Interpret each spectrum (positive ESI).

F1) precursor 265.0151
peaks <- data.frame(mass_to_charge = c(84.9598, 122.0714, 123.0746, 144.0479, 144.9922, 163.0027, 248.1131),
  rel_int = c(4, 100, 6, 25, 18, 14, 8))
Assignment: Reads as inorganic or metal-containing ion. A better scan would help confirm this. Observed at 0.2 min.

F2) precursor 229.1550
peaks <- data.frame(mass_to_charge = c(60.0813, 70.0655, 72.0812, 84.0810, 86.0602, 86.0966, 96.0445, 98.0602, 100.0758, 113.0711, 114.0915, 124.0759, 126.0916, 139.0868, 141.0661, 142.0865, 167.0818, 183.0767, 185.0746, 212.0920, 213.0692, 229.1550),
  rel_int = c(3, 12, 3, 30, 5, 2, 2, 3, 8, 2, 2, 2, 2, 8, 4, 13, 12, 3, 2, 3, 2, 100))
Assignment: C11H21N2O3+; most likely C11H20N2O3 as [M+H]+. No structure assigned. Observed at 0.5 min.
Annotated peaks: 229.1550: C11H21N2O3+ precursor; 167.0818: C8H11N2O2+; 142.0865: C7H12NO2+; 141.0661: C6H9N2O2+; 139.0868: C7H11N2O+; 126.0916: C7H12NO+; 124.0759: C7H10NO+; 114.0915: C6H12NO+; 113.0711: C5H9N2O+; 100.0758: C5H10NO+; 98.0602: C5H8NO+; 96.0445: C5H6NO+; 86.0966: C5H12N+; 86.0602: C4H8NO+; 84.0810: C5H10N+; 72.0812: C4H10N+; 70.0655: C4H8N+; 60.0813: C3H10N+

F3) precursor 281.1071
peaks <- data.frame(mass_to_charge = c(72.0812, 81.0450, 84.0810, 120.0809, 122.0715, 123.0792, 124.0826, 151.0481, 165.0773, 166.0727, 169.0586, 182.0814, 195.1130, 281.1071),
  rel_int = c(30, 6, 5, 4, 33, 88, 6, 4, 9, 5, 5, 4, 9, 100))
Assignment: Tentative composition C12H17N4O2S+. Observed at 0.6 min.
Annotated peaks: 281.1071: C12H17N4O2S+ precursor; 195.1130: C10H15N2O2+; 165.0773: C7H9N4O+; 123.0792: C6H9N3+•; 122.0715: C6H8N3+; 120.0809: C8H10N+; 84.0810: C5H10N+; 81.0450: C4H5N2+; 72.0812: C4H10N+
Ranked candidates: 0.20 Cc1ncc(Cn2c(C)c(CCO)sc2=O)c(N)n1 as [M+H]+; 0.04 Cc1ncc(C[n+]2csc(C(O)CO)c2C)c(N)n1 as [M]+; 0.04 Cc1ncc(C[n+]2csc(CC(O)O)c2C)c(N)n1 as [M]+ (in silico); 0.72 not listed

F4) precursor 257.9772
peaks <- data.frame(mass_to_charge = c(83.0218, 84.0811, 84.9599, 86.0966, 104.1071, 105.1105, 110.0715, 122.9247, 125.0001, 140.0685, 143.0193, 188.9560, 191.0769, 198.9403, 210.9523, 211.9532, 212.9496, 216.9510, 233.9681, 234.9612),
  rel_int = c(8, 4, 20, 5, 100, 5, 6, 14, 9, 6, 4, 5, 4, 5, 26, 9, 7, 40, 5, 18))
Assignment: Reads as inorganic or metal-containing ion. A better scan would help confirm this. Observed at 0.2 min.

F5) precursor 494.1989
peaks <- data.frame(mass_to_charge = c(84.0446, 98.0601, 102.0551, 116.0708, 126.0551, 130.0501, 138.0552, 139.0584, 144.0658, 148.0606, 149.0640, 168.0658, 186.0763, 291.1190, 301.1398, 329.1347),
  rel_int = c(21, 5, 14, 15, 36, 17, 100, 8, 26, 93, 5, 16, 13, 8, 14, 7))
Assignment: [M+H]+ of C19H31N3O12; a weak lead is CC(=O)NC1C(O)OC(CO)C(O)C1OC(C)C(=O)NC(C)C(=O)NC(CCC(=O)O)C(=O)O or something close to it. Observed at 0.5 min.
Annotated peaks: 329.1347: C14H21N2O7+; 301.1398: C13H21N2O6+; 291.1190: C11H19N2O7+; 186.0763: C8H12NO4+; 168.0658: C8H10NO3+; 148.0606: C5H10NO4+; 144.0658: C6H10NO3+; 138.0552: C7H8NO2+; 130.0501: C5H8NO3+; 126.0551: C6H8NO2+; 116.0708: C5H10NO2+; 102.0551: C4H8NO2+; 98.0601: C5H8NO+; 84.0446: C4H6NO+
Ranked candidates for C19H31N3O12 [M+H]+: 0.59 CC(=O)NC1C(O)OC(CO)C(O)C1OC(C)C(=O)NC(C)C(=O)NC(CCC(=O)O)C(=O)O; 0.41 not listed

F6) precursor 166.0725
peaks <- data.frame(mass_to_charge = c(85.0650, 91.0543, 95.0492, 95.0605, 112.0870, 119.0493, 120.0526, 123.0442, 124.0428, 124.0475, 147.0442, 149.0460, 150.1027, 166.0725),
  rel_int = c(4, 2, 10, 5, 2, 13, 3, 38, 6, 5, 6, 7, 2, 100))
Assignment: Tentative composition C6H8N5O+. Observed at 0.3 min.

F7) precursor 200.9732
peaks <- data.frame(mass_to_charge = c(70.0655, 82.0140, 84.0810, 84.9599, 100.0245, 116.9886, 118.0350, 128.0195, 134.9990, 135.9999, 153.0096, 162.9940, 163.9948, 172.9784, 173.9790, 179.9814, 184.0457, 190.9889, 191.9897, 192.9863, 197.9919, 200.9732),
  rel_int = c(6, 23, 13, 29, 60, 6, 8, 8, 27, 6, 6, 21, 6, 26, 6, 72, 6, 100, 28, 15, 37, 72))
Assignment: Reads as inorganic or metal-containing ion. A better scan would help confirm this. Observed at 0.2 min.

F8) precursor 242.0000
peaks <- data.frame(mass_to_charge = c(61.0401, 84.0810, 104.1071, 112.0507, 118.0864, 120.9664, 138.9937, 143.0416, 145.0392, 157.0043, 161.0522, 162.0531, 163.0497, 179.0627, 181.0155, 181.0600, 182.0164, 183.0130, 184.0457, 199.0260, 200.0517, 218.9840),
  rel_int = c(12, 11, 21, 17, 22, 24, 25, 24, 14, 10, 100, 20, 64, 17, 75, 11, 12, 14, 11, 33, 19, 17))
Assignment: Reads as inorganic or metal-containing ion. A better scan would help confirm this. Observed at 0.2 min.

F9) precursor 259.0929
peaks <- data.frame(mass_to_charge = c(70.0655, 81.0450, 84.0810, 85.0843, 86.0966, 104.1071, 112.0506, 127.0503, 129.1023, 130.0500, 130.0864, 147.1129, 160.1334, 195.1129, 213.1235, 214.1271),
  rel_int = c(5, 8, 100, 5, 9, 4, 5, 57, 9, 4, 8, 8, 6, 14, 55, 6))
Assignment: C10H15N2O6+; most likely C10H14N2O6 as [M+H]+. No structure assigned. Observed at 0.3 min.
Annotated peaks: 130.0864: C6H12NO2+; 130.0500: C5H8NO3+; 129.1023: C6H13N2O+; 127.0503: C5H7N2O2+; 86.0966: C5H12N+; 84.0810: C5H10N+; 81.0450: C4H5N2+; 70.0655: C4H8N+

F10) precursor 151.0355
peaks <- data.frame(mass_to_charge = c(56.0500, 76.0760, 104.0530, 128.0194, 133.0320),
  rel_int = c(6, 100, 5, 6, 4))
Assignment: Reads as magnesium adduct ion (MgC5H7N2O2+). A better scan would help confirm this. Observed at 0.2 min.

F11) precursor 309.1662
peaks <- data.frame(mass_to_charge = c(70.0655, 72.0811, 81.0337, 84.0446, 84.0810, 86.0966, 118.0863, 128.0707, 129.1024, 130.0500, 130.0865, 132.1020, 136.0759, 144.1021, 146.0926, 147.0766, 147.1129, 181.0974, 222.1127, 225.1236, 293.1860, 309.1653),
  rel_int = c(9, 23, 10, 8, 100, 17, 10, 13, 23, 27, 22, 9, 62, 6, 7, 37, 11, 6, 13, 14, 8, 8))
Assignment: C12H25N2O7+; most likely C12H24N2O7 as [M+H]+. No structure assigned. Observed at 0.3 min.
Annotated peaks: 309.1653: C12H25N2O7+ precursor; 225.1236: C11H17N2O3+; 181.0974: C9H13N2O2+; 147.1129: C6H15N2O2+; 147.0766: C5H11N2O3+; 144.1021: C7H14NO2+; 136.0759: C8H10NO+; 132.1020: C6H14NO2+; 130.0865: C6H12NO2+; 130.0500: C5H8NO3+; 129.1024: C6H13N2O+; 128.0707: C6H10NO2+; 118.0863: C5H12NO2+; 86.0966: C5H12N+; 84.0810: C5H10N+; 84.0446: C4H6NO+; 81.0337: C5H5O+; 72.0811: C4H10N+; 70.0655: C4H8N+

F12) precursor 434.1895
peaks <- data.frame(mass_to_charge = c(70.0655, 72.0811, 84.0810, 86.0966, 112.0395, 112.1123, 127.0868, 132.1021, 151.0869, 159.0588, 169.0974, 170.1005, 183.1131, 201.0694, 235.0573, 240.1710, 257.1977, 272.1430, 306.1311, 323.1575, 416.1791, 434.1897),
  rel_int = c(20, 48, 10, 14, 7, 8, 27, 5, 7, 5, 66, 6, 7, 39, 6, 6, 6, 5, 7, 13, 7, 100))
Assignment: C17H32N5O4S2+; most likely C17H31N5O4S2 as [M+H]+. No structure assigned. Observed at 0.4 min.
Annotated peaks: 434.1897: C17H32N5O4S2+ precursor; 416.1791: C17H30N5O3S2+; 323.1575: C12H27N4O2S2+; 306.1311: C12H24N3O2S2+; 272.1430: C12H22N3O2S+; 257.1977: C12H25N4O2+; 240.1710: C12H22N3O2+; 183.1131: C9H15N2O2+; 169.0974: C8H13N2O2+; 159.0588: C6H11N2OS+; 151.0869: C8H11N2O+; 132.1021: C6H14NO2+; 127.0868: C6H11N2O+; 112.1123: C7H14N+; 112.0395: C5H6NO2+; 86.0966: C5H12N+; 84.0810: C5H10N+; 72.0811: C4H10N+; 70.0655: C4H8N+

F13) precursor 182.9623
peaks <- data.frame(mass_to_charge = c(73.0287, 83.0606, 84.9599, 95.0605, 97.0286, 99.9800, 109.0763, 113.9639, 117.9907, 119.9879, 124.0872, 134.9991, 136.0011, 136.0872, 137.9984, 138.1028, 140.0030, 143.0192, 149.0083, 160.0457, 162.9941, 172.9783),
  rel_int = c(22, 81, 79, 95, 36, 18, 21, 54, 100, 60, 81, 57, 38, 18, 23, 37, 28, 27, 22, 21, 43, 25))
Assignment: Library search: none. No formula scored well. Observed at 0.2 min.

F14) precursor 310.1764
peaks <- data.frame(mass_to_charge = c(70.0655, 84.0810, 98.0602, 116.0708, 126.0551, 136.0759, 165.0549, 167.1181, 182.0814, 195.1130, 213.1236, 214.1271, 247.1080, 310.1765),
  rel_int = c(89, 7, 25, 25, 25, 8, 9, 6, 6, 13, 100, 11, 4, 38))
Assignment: Likely Pro-Pro-Pro, O=C(O)C1CCCN1C(=O)C1CCCN1C(=O)C1CCCN1 or a close isomer (C15H23N3O4, [M+H]+). Observed at 0.6 min.
Annotated peaks: 310.1765: C15H24N3O4+ precursor; 247.1080: C13H15N2O3+; 213.1236: C10H17N2O3+; 195.1130: C10H15N2O2+; 182.0814: C9H12NO3+; 167.1181: C9H15N2O+; 165.0549: C9H9O3+; 136.0759: C8H10NO+; 126.0551: C6H8NO2+; 116.0708: C5H10NO2+; 98.0602: C5H8NO+; 84.0810: C5H10N+; 70.0655: C4H8N+
Ranked candidates for C15H23N3O4 [M+H]+: 0.77 Pro-Pro-Pro, O=C(O)C1CCCN1C(=O)C1CCCN1C(=O)C1CCCN1; 0.23 not listed

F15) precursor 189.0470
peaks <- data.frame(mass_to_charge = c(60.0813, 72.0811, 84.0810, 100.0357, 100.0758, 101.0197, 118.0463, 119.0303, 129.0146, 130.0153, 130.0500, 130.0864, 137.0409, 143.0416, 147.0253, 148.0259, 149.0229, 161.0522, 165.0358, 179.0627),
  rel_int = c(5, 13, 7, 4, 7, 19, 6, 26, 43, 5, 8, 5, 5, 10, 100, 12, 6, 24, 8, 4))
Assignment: Reads as magnesium adduct ion (MgC3H9N4O4+). Observed at 0.3 min.

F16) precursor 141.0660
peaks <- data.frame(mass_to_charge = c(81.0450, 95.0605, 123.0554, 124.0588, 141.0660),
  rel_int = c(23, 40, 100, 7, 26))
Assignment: [M+H]+ of C6H8N2O2; best candidate, uncertain: imidazole propionate, O=C(O)CCc1c[nH]cn1. Observed at 0.3 min.
Annotated peaks: 141.0660: C6H9N2O2+ precursor; 123.0554: C6H7N2O+; 95.0605: C5H7N2+; 81.0450: C4H5N2+
Ranked candidates for C6H8N2O2 [M+H]+: 0.53 imidazole propionate, O=C(O)CCc1c[nH]cn1; 0.05 2-(1,2-dihydropyrazin-2-yl)acetic acid, O=C(O)CC1C=NC=CN1; 0.42 not listed

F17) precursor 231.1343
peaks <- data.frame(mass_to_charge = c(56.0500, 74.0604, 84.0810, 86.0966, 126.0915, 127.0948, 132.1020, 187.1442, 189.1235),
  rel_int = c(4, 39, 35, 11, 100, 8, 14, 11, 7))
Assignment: Likely N,N'-Diacetyl-lysine, CC(=O)NCCCCC(NC(C)=O)C(=O)O (C10H18N2O4, [M+H]+). Observed at 0.5 min.
Annotated peaks: 189.1235: C8H17N2O3+; 187.1442: C9H19N2O2+; 132.1020: C6H14NO2+; 126.0915: C7H12NO+; 86.0966: C5H12N+; 84.0810: C5H10N+; 74.0604: C3H8NO+; 56.0500: C3H6N+
Ranked candidates for C10H18N2O4 [M+H]+: 0.75 N,N'-Diacetyl-lysine, CC(=O)NCCCCC(NC(C)=O)C(=O)O; 0.25 not listed

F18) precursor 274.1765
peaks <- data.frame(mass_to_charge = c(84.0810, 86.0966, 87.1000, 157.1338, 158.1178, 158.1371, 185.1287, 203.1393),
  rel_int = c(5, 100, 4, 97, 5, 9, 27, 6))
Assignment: C12H24N3O4+; most likely C12H23N3O4 as [M+H]+. No structure assigned. Likely class: Polypeptides. Observed at 0.6 min.
Annotated peaks: 203.1393: C9H19N2O3+; 185.1287: C9H17N2O2+; 158.1178: C8H16NO2+; 157.1338: C8H17N2O+; 86.0966: C5H12N+; 84.0810: C5H10N+
Ranked candidates for C12H23N3O4 [M+H]+: 0.13 Ile-Ala-Ala, CCC(C)C(N)C(=O)NC(C)C(=O)NC(C)C(=O)O; 0.07 Leu-Ala-Ala, CC(C)CC(N)C(=O)NC(C)C(=O)NC(C)C(=O)O; 0.05 Ala-Ile-Ala, CCC(C)C(NC(=O)C(C)N)C(=O)NC(C)C(=O)O; 0.03 Ala-Leu-Ala, CC(C)CC(NC(=O)C(C)N)C(=O)NC(C)C(=O)O; 0.72 not listed

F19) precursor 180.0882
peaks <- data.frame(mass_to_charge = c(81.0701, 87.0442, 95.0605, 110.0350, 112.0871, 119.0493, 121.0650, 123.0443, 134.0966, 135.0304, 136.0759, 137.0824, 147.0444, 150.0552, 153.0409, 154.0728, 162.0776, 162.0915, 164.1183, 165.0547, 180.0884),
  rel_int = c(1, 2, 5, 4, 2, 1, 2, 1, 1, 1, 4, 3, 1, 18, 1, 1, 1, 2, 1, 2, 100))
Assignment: Tentative composition C7H10N5O+. The call may need more than this one scan. Observed at 0.4 min.

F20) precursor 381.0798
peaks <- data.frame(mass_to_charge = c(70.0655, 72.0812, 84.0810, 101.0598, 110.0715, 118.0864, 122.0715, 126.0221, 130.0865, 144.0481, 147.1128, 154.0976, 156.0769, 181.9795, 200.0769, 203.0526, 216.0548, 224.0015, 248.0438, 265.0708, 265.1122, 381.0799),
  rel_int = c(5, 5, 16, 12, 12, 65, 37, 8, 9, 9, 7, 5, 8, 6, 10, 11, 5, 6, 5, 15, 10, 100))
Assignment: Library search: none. No formula scored well. Small ions: 156.0769 C6H10N3O2+, 154.0976 C7H12N3O+, 147.1128 C6H15N2O2+, 130.0865 C6H12NO2+, 122.0715 C6H8N3+, 118.0864 C5H12NO2+, 110.0715 C5H8N3+, 101.0598 C5H9O2+, 84.0810 C5H10N+, 72.0812 C4H10N+, 70.0655 C4H8N+. Often a marker: 110.0715 (histidine immonium), 84.0810 (lysine or pipecolate immonium); isomers are possible. Observed at 0.3 min.

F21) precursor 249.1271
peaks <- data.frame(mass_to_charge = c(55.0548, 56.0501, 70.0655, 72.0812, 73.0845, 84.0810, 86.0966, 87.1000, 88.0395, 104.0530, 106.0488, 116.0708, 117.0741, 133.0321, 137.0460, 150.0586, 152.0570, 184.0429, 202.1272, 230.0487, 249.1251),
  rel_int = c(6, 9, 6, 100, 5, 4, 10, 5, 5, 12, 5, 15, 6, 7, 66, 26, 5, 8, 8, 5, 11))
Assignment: Likely CSCCC(NC(=O)C(N)C(C)C)C(=O)O or a close isomer (C10H20N2O3S, [M+H]+). Observed at 0.6 min.
Annotated peaks: 249.1251: C10H21N2O3S+ precursor; 150.0586: C5H12NO2S+; 133.0321: C5H9O2S+; 116.0708: C5H10NO2+; 104.0530: C4H10NS+; 88.0395: C3H6NO2+; 86.0966: C5H12N+; 84.0810: C5H10N+; 72.0812: C4H10N+; 70.0655: C4H8N+; 56.0501: C3H6N+; 55.0548: C4H7+
Ranked candidates for C10H20N2O3S [M+H]+: 0.72 CSCCC(NC(=O)C(N)C(C)C)C(=O)O; 0.28 not listed

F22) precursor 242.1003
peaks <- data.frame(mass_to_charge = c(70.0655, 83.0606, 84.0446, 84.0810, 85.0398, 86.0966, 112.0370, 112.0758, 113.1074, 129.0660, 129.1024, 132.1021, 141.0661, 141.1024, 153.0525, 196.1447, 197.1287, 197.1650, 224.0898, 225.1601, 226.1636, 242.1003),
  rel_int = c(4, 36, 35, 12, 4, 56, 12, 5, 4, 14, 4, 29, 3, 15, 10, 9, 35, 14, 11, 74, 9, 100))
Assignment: Ion formula C9H17NNaO5+; adduct and structure open. Observed at 0.6 min.

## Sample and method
Source: Mus musculus
MS platform: Q Exactive
Study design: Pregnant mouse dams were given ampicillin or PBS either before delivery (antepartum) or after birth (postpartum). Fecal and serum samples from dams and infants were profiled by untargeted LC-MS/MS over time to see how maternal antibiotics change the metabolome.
Method: C18 positive mode DDA Q Exactive
Material: feces
Title: Maternal Infant Mouse Antibiotics
Repository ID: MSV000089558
